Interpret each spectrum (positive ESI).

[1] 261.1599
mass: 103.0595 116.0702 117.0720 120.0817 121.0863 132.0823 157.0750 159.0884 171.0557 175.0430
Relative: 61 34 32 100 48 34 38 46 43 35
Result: Best ion formula, uncertain: C15H21N2O2+. Much of the strong signal is not assigned to this ion. Retention 2.7 min.

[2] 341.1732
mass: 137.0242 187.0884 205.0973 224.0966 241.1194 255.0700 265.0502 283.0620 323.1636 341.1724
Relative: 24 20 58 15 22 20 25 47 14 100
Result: Best ion formula, uncertain: C16H25N2O6+. This scan alone may not settle the call. Retention 2.9 min.

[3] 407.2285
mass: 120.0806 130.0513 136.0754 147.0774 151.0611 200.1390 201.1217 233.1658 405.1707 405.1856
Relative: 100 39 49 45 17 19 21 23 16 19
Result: Best ion formula, uncertain: C20H31N4O5+. Estimated probability 0.58. Retention 2.6 min.
Peaks: 120.0806: C8H10N+; 136.0754: C8H10NO+; 147.0774: C5H11N2O3+; 200.1390: C9H18N3O2+; 201.1217: C9H17N2O3+; 233.1658: C14H21N2O+
Structure candidates for C20H30N4O5 [M+H]+, most likely first: Phe-Leu-Gln, CC(C)CC(NC(=O)C(N)Cc1ccccc1)C(=O)NC(CCC(N)=O)C(=O)O, p=20%; Phe-Ile-Gln, CCC(C)C(NC(=O)C(N)Cc1ccccc1)C(=O)NC(CCC(N)=O)C(=O)O, p=6%; Leu-Phe-Gln, CC(C)CC(N)C(=O)NC(Cc1ccccc1)C(=O)NC(CCC(N)=O)C(=O)O, p=6%; not listed, p=68%

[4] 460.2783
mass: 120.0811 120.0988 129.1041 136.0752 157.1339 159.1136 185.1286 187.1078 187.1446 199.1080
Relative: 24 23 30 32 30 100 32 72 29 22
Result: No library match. No formula scored well. Fragments with one fitting formula: 157.1339 C8H17N2O+, 120.0811 C8H10N+. Often a marker: 120.0811 (phenylalanine immonium); isomers are possible. Retention 2.7 min.

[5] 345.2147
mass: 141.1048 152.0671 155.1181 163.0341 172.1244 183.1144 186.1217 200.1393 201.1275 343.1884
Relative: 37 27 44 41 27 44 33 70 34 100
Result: C15H29N4O5+; most likely C15H28N4O5 as [M+H]+. No structure assigned. This scan alone may not settle the call. Estimated probability 0.87. Retention 2.5 min.
Peaks: 152.0671: C3H10N3O4+; 155.1181: C8H15N2O+; 163.0341: C4H7N2O5+; 186.1217: C8H16N3O2+; 200.1393: C9H18N3O2+

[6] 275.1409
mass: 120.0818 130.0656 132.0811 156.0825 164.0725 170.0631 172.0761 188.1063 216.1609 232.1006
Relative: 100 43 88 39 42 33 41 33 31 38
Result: Best ion formula, uncertain: C15H19N2O3+. This scan alone may not settle the call. Estimated probability 0.70. Retention 2.8 min.
Peaks: 120.0818: C8H10N+; 130.0656: C9H8N+; 132.0811: C9H10N+; 172.0761: C11H10NO+; 188.1063: C12H14NO+ loss of C3H5NO2

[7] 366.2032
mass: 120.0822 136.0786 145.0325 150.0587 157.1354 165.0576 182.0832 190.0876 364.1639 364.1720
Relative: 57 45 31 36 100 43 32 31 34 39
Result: Best ion formula, uncertain: C18H28N3O5+. This scan alone may not settle the call. Retention 2.7 min.

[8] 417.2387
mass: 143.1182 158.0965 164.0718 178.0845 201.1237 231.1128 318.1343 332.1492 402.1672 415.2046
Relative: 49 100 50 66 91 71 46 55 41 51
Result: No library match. No formula scored well. Fragments with one fitting formula: 158.0965 C11H12N+. Retention 2.8 min.

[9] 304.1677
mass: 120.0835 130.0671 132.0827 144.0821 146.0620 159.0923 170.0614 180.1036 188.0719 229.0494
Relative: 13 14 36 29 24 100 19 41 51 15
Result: Composition C16H22N3O3+; not identified further. This scan alone may not settle the call. Retention 2.9 min.

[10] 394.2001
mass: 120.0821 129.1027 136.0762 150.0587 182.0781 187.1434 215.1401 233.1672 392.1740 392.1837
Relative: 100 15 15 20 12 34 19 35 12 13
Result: Best ion formula, uncertain: C19H28N3O6+. This scan alone may not settle the call. Retention 2.7 min.

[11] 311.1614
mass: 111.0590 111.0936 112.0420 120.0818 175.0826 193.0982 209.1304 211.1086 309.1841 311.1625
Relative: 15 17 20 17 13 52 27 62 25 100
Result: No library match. No formula scored well. Retention 2.8 min.

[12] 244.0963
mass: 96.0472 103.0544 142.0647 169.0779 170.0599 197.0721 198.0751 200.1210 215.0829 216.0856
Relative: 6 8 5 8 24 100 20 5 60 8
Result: Reads as metal adduct ion. Estimated probability 0.61. Retention 2.7 min.

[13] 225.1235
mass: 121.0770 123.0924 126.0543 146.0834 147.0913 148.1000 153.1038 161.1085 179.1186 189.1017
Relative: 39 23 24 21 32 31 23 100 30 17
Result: C11H17N2O3+; most likely C11H16N2O3 as [M+H]+. No structure assigned. Retention 2.7 min.

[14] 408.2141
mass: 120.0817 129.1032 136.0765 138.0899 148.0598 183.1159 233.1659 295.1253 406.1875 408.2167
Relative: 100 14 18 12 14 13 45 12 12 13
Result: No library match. No formula scored well. Fragments with one fitting formula: 136.0765 C8H10NO+, 129.1032 C6H13N2O+, 120.0817 C8H10N+. Often a marker: 136.0765 (tyrosine immonium), 120.0817 (phenylalanine immonium); isomers are possible. Retention 2.8 min.

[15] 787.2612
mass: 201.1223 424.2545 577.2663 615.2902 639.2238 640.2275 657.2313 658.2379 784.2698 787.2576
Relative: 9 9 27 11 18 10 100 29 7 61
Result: Best ion formula, uncertain: C31H44N6O16P+. This scan alone may not settle the call. Estimated probability 0.72. Retention 2.9 min.
Structure candidates for C31H44N6O16P [M]+, most likely first: CC1Nc2nc(N)[nH]c(=O)c2[N+]2=CN(c3ccc(CC(O)C(O)C(O)COC4OC(COP(=O)(O)OC(CCC(=O)O)C(=O)O)C(O)C4O)cc3)C(C)C12, p=30%; not listed, p=70%

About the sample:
The study covers: Homo sapiens, Rattus norvegicus
Acquired on: maXis
Preparation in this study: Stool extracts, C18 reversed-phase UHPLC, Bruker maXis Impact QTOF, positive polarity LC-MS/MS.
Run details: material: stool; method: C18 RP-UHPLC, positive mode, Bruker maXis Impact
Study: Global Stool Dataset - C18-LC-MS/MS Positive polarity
Keywords: Stool
Accession: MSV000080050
